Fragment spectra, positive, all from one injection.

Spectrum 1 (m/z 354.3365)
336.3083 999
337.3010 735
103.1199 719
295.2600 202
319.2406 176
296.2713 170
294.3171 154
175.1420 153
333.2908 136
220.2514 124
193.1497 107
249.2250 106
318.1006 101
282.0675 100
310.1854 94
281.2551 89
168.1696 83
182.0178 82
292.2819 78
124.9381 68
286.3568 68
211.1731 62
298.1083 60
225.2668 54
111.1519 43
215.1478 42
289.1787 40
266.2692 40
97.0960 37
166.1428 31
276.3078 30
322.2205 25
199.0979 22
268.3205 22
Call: Ion formula probably C22H44NO2+. A better scan would help confirm this. Some main peaks are unassigned, so the spectrum may be mixed. Eluted at 8.0 min.

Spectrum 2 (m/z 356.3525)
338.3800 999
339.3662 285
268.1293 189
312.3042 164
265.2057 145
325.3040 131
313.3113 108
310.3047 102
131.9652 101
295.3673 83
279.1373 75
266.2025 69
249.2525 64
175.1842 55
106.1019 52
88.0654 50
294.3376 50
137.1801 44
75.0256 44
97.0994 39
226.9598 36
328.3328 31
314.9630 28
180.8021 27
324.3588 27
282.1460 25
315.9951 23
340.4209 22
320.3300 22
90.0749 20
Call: Ion formula probably C22H46NO2+. Some main peaks are unassigned, so the spectrum may be mixed. Eluted at 7.7 min.

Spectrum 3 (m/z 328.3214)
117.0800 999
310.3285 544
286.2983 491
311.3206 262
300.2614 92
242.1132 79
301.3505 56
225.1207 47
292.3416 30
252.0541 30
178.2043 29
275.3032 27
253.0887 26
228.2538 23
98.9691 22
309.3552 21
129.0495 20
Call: The ion is C20H42NO2+. A better scan would help confirm this. Some main peaks are unassigned, so the spectrum may be mixed. Eluted at 7.7 min.

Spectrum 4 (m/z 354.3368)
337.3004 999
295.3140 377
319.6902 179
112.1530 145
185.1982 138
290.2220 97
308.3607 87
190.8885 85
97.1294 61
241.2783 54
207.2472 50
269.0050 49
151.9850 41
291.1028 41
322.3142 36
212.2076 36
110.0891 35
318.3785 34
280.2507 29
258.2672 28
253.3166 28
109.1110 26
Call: Ion formula probably C22H44NO2+. A better scan would help confirm this. Eluted at 8.2 min.

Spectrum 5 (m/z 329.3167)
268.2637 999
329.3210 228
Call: Ion formula probably C19H41N2O2+. Eluted at 7.5 min.

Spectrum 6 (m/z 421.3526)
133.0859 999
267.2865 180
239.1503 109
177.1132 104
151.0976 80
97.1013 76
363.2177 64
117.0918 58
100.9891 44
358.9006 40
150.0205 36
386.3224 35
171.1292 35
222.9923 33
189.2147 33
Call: Ion formula probably C23H49O6+. Another ion of the same compound would help confirm this. Eluted at 8.5 min.

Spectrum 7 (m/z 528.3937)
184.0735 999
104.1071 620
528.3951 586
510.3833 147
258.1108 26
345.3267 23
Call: Neutral losses: H2O to 510.3833. Small ions: 104.1071 C5H14NO+. Possible markers: 104.1071 (choline). Eluted at 8.0 min.

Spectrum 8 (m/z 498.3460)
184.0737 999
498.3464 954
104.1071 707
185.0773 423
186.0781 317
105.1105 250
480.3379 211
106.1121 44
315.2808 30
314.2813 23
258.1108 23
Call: Ion formula probably C24H51NO7P+. What was isolated is the M+2 isotope of that ion. Eluted at 7.7 min.

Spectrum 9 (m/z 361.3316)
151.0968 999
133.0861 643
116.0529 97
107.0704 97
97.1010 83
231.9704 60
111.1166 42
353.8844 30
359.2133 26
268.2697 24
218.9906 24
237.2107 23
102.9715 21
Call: [M+H]+ of C21H44O4; a weak lead is 2-[2-(2-pentadecoxyethoxy)ethoxy]ethanol, CCCCCCCCCCCCCCCOCCOCCOCCO or something close to it. Class: Organooxygen compounds. Eluted at 7.3 min.
Ranked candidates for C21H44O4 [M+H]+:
  2-[2-(2-pentadecoxyethoxy)ethoxy]ethanol, CCCCCCCCCCCCCCCOCCOCCOCCO 0.40
  something else 0.60

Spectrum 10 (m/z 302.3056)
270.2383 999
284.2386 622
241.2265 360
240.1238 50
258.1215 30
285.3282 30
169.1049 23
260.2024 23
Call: The ion is C18H40NO2+. Some main peaks are unassigned, so the spectrum may be mixed. Eluted at 8.5 min.

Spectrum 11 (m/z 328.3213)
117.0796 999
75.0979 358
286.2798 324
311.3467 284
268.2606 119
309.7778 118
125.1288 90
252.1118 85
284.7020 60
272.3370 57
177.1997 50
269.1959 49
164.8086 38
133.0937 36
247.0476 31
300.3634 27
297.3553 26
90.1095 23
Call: Ion formula probably C20H42NO2+. Some main peaks are unassigned, so the spectrum may be mixed. Eluted at 8.5 min.

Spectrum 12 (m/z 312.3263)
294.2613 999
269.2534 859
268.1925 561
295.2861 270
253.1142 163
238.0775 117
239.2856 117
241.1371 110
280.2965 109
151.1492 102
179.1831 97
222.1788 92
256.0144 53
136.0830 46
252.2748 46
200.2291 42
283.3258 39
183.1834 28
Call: Ion formula probably C20H42NO+. A better scan would help confirm this. Some main peaks are unassigned, so the spectrum may be mixed. Eluted at 8.5 min.

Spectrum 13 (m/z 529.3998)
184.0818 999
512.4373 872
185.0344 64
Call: The ion is C32H53N2O4+. A better scan would help confirm this. Some main peaks are unassigned, so the spectrum may be mixed. Eluted at 7.9 min.

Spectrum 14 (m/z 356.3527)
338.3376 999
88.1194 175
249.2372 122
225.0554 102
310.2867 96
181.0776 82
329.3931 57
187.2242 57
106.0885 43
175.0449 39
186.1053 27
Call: Ion formula probably C22H46NO2+. Eluted at 8.3 min.

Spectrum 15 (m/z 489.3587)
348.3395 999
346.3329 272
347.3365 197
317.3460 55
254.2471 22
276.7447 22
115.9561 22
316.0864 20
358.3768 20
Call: Ion formula probably C30H49O5+. A better scan would help confirm this. Eluted at 8.1 min.
Ranked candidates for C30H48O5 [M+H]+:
  bayogenin, CC1(C)CCC2(C(=O)O)CCC3(C)C(=CCC4C5(C)CC(O)C(O)C(C)(CO)C5CCC43C)C2C1 0.11
  something else 0.89

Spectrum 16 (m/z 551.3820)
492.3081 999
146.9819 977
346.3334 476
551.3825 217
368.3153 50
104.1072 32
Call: Neutral losses: C3H9N to 492.3081. Ion formula probably C32H52N2NaO4+. Another ion of the same compound would help confirm this. Eluted at 7.6 min.

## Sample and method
Sample origin: Homo sapiens
Mass spectrometer: LTQ Orbitrap Velos
Strain: HEK293T
Material: cells
Time: 48 h
Title: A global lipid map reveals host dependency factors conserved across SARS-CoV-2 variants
